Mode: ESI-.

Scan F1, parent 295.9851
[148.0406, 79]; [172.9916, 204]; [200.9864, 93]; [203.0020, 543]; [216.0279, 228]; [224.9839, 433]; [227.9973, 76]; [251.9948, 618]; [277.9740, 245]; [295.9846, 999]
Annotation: Losses from the precursor: H2O to 277.9740, CO2 to 251.9948, SO3 to 216.0279. C9H7NNaO7S-; most likely C8H7NO5S as [M-H+HCOONa]-. No structure assigned. This ion alone may not settle the call. CE 25.

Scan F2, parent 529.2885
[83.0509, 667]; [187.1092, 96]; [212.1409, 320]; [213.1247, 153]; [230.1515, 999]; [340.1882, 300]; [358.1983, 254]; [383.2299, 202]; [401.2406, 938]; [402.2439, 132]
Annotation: Losses from the precursor: C6H10O4 to 383.2299. No confident formula. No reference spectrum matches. CE 50.

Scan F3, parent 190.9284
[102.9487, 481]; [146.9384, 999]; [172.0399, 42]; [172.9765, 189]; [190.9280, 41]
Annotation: Reads as inorganic or metal-containing ion. CE 10.

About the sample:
Species named by the depositors: Homo sapiens
Data set: Recurrent unidentified spectra of human plasma (consensus spectra)
